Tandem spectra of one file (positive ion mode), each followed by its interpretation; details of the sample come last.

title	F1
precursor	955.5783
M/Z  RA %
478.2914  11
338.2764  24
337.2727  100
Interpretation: Best ion formula, uncertain: C46H89N2O14P2+. Observed at 342 s.

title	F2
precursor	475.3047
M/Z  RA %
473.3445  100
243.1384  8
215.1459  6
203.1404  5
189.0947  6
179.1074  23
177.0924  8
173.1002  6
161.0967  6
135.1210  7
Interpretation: Best ion formula, uncertain: C28H43O6+. Some main peaks are unassigned, so the spectrum may be mixed. Observed at 402 s.

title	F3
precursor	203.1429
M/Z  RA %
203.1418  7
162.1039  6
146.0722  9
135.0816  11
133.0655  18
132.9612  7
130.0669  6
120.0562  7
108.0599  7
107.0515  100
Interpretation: Best ion formula, uncertain: C14H19O+. A better scan would help confirm this. Some main peaks are unassigned, so the spectrum may be mixed. Observed at 412 s.

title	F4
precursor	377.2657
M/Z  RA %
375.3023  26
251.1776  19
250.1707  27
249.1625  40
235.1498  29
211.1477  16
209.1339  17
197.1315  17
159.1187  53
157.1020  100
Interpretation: Ion formula C21H38NaO4+; adduct and structure open. This ion alone may not settle the call. Observed at 417 s.

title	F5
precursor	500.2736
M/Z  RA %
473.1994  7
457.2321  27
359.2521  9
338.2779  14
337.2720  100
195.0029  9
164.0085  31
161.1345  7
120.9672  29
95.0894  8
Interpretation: Probably LPE 18:2, C23H44NO7P, as [M+Na]+. Observed at 344 s.
Peaks: 164.0085 = C2H8NNaO4P+; 195.0029 = C3H9NaO6P+; 337.2720 = C19H38NaO3+; 457.2321 = C21H39NaO7P+

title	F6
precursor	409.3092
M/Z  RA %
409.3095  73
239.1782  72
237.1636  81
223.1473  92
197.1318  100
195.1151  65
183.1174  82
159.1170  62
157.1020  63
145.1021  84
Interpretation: Best ion formula, uncertain: C28H41O2+. Observed at 400 s.
Peaks: 145.1021 = C11H13+; 157.1020 = C12H13+; 159.1170 = C12H15+; 183.1174 = C14H15+; 237.1636 = C18H21+; 409.3095 = C28H41O2+ precursor

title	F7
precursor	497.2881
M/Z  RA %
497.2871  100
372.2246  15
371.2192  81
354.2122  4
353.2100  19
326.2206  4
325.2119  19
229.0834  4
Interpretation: Likely formula C28H42O6 ([M+Na]+, ion C28H42NaO6+). Observed at 382 s.
Peaks: 229.0834 = C12H14NaO3+; 371.2192 = C21H32NaO4+; 497.2871 = C28H42NaO6+ precursor

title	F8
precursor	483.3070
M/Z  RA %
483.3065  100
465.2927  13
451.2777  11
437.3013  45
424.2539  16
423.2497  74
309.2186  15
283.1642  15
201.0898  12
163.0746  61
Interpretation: Mass differences fit CH2O2 to 437.3013. Formula: undetermined. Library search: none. Observed at 405 s.

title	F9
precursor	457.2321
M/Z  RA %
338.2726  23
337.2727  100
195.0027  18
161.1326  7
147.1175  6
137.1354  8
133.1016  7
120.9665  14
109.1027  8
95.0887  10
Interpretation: Tentatively the lipid LPA 18:2 (C21H39O7P, [M+Na]+). Observed at 362 s.
Peaks: 109.1027 = C8H13+; 133.1016 = C10H13+; 147.1175 = C11H15+; 161.1326 = C12H17+; 195.0027 = C3H9NaO6P+; 337.2727 = C19H38NaO3+

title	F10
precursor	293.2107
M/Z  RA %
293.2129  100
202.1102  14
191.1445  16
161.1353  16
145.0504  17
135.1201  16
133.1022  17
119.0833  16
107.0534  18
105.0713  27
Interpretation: Ion formula C18H29O3+; adduct and structure open. Observed at 349 s.

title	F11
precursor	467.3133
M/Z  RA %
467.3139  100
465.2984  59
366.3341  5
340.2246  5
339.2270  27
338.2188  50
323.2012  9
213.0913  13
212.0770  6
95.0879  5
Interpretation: Ion formula C28H44NaO4+; adduct and structure open. This ion alone may not settle the call. Observed at 408 s.

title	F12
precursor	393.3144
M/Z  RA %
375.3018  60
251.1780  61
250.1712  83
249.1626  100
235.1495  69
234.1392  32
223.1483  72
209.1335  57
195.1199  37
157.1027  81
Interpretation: Best ion formula, uncertain: C28H41O+. Observed at 394 s.
Peaks: 157.1027 = C12H13+; 209.1335 = C16H17+; 223.1483 = C17H19+; 235.1495 = C18H19+; 250.1712 = C19H22+•

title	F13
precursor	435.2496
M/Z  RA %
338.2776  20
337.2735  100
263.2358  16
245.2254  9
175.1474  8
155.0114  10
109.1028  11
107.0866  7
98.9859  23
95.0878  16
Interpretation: Probably LPA 18:2, C21H39O7P, as [M+H]+. A better scan would help confirm this. Observed at 363 s.
Peaks: 107.0866 = C8H11+; 155.0114 = C3H8O5P+; 337.2735 = C21H37O3+

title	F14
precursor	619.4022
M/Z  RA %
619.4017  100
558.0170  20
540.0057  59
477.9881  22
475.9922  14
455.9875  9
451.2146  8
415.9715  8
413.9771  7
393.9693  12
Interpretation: Best ion formula, uncertain: C30H60NaO11+. Some main peaks are unassigned, so the spectrum may be mixed. Observed at 386 s.

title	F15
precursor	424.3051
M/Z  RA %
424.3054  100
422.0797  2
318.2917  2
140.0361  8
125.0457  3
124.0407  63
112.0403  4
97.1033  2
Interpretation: Best ion formula, uncertain: C24H42NO5+. A better scan would help confirm this. Observed at 353 s.
Peaks: 112.0403 = C5H6NO2+; 124.0407 = C6H6NO2+; 424.3054 = C24H42NO5+ precursor

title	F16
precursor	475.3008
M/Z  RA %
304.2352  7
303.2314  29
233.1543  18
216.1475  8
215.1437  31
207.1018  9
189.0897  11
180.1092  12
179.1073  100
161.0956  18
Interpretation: Best ion formula, uncertain: C28H43O6+. Observed at 382 s.
Peaks: 161.0956 = C11H13O+; 179.1073 = C11H15O2+; 207.1018 = C12H15O3+; 215.1437 = C15H19O+; 233.1543 = C15H21O2+; 303.2314 = C20H31O2+

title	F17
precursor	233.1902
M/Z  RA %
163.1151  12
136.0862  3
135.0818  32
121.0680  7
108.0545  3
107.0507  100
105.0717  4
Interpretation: Best ion formula, uncertain: C16H25O+. The call may need more than this one scan. Some main peaks are unassigned, so the spectrum may be mixed. Observed at 378 s.

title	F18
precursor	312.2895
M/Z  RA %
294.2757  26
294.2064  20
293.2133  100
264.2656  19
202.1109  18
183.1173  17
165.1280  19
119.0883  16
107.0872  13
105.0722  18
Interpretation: Best ion formula, uncertain: C19H38NO2+. Some main peaks are unassigned, so the spectrum may be mixed. Observed at 341 s.

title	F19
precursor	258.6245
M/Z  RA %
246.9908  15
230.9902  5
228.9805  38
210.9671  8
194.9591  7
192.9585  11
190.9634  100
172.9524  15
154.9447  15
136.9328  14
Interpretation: Reads as inorganic or metal-containing ion. Observed at 343 s.

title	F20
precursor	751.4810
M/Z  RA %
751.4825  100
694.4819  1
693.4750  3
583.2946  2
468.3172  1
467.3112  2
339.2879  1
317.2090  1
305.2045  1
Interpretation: Likely formula C36H72O14 ([M+Na]+, ion C36H72NaO14+). A better scan would help confirm this. Observed at 386 s.
Peaks: 339.2879 = C19H40NaO3+; 583.2946 = C24H48NaO14+; 693.4750 = C34H70NaO12+; 751.4825 = C36H72NaO14+ precursor
Structure candidates for C36H72O14 [M+Na]+, most likely first: CCCCCCCCCCCCOCCOCCOCCOCCOCCOCCOCCOCCOCCOCCOCCOCC(=O)O 0.36; other 0.64

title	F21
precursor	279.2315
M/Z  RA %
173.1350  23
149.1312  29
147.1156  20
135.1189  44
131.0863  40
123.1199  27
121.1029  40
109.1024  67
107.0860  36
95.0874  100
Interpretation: Ion formula C18H31O2+; adduct and structure open. A better scan would help confirm this. Some main peaks are unassigned, so the spectrum may be mixed. Observed at 365 s.

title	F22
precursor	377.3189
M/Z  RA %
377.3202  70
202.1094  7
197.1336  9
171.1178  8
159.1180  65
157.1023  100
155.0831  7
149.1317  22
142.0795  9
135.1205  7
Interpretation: Best ion formula, uncertain: C28H41+. A better scan would help confirm this. Observed at 356 s.
Peaks: 157.1023 = C12H13+; 159.1180 = C12H15+; 171.1178 = C13H15+; 197.1336 = C15H17+; 377.3202 = C28H41+ precursor

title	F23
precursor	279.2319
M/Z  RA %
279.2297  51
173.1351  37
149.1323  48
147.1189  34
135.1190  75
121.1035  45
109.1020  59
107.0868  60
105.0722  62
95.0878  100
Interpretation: By mass alone: 109.1020 C8H13+, 107.0868 C8H11+. Formula: undetermined. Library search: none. Observed at 390 s.

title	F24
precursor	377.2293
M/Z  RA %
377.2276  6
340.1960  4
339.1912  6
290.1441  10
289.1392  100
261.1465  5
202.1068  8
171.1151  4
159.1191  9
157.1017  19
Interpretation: Best ion formula, uncertain: C20H34NaO5+. A better scan would help confirm this. Observed at 380 s.

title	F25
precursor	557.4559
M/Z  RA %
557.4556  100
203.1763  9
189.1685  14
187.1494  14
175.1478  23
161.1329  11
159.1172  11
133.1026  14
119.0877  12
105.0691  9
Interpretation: Best ion formula, uncertain: C36H61O4+. Observed at 364 s.
Peaks: 133.1026 = C10H13+; 159.1172 = C12H15+; 161.1329 = C12H17+; 175.1478 = C13H19+; 187.1494 = C14H19+; 557.4556 = C36H61O4+ precursor

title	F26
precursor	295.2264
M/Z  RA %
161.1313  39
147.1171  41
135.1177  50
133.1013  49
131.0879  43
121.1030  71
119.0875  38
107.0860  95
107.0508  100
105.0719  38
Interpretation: Ion formula C18H31O3+; adduct and structure open. A better scan would help confirm this. Some main peaks are unassigned, so the spectrum may be mixed. Observed at 368 s.

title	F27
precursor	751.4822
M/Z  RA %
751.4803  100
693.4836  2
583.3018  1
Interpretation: Likely formula C36H72O14 ([M+Na]+, ion C36H72NaO14+). A better scan would help confirm this. Observed at 383 s.
Peaks: 693.4836 = C36H69O12+; 751.4803 = C36H72NaO14+ precursor
Structure candidates for C36H72O14 [M+Na]+, most likely first: CCCCCCCCCCCCOCCOCCOCCOCCOCCOCCOCCOCCOCCOCCOCCOCC(=O)O 0.36; other 0.64

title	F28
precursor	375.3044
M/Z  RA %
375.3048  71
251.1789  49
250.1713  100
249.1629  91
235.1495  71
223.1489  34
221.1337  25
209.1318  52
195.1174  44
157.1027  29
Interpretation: Best ion formula, uncertain: C28H39+. This ion alone may not settle the call. Observed at 394 s.
Peaks: 157.1027 = C12H13+; 195.1174 = C15H15+; 209.1318 = C16H17+; 221.1337 = C17H17+; 223.1489 = C17H19+; 235.1495 = C18H19+; 250.1713 = C19H22+•; 251.1789 = C19H23+; 375.3048 = C28H39+ precursor

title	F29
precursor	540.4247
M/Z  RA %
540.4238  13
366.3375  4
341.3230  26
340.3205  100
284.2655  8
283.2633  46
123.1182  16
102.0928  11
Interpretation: Likely formula C31H57NO6 ([M+H]+, ion C31H58NO6+). Observed at 409 s.
Peaks: 102.0928 = C5H12NO+; 123.1182 = C9H15+; 283.2633 = C18H35O2+; 340.3205 = C21H42NO2+; 366.3375 = C23H44NO2+; 540.4238 = C31H58NO6+ precursor
Structure candidates for C31H57NO6 [M+H]+, most likely first: CCCCCCCCCCCCCCCC(=O)OCCN1C(C)(C)CC(OC(=O)CCC(=O)O)CC1(C)C (in silico) 0.23; other 0.77

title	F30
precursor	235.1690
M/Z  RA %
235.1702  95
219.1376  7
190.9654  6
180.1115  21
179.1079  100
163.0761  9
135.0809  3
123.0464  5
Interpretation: Likely 3,5-Ditert-butyl-4-hydroxybenzaldehyde, CC(C)(C)c1cc(C=O)cc(C(C)(C)C)c1O (C15H22O2, [M+H]+). Observed at 362 s.
Peaks: 163.0761 = C10H11O2+; 179.1079 = C11H15O2+ from *c1cc(C=O)cc(C(C)(C)C)c1O; 219.1376 = C14H19O2+; 235.1702 = C15H23O2+ precursor
Structure candidates for C15H22O2 [M+H]+, most likely first: 3,5-Ditert-butyl-4-hydroxybenzaldehyde, CC(C)(C)c1cc(C=O)cc(C(C)(C)C)c1O 0.90; 3,5-Di-tert-butylsalicylaldehyde, CC(C)(C)c1cc(C=O)c(O)c(C(C)(C)C)c1 0.05; other 0.05

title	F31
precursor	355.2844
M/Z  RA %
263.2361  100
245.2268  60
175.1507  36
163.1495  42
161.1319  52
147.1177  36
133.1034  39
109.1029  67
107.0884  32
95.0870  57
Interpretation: Ion formula C21H39O4+; adduct and structure open. A better scan would help confirm this. Observed at 416 s.

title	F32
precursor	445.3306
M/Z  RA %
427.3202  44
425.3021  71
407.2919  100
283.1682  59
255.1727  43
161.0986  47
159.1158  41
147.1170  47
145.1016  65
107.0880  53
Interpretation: Ion formula C28H45O4+; adduct and structure open. A better scan would help confirm this. Observed at 408 s.

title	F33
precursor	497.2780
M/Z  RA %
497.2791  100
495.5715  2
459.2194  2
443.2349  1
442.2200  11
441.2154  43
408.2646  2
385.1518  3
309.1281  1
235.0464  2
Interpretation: [M+H]+ of C24H40N4O5S; best candidate, uncertain: Cc1c(C)c(S(=O)(=O)NC(N)=NCCCC(N)C(=O)OC(C)(C)C)c(C)c2c1OC(C)(C)CC2. A better scan would help confirm this. Observed at 421 s.
Peaks: 235.0464 = C9H7N4O4+; 441.2154 = C20H33N4O5S+; 497.2791 = C24H41N4O5S+ precursor
Structure candidates for C24H40N4O5S [M+H]+, most likely first: Cc1c(C)c(S(=O)(=O)NC(N)=NCCCC(N)C(=O)OC(C)(C)C)c(C)c2c1OC(C)(C)CC2 0.54; other 0.46

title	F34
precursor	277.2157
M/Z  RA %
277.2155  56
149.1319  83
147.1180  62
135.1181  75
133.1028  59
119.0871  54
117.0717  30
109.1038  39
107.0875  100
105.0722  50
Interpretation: Ion formula C18H29O2+; adduct and structure open. A better scan would help confirm this. Some main peaks are unassigned, so the spectrum may be mixed. Observed at 367 s.

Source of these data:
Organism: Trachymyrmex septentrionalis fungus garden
Acquired on: maXis
Run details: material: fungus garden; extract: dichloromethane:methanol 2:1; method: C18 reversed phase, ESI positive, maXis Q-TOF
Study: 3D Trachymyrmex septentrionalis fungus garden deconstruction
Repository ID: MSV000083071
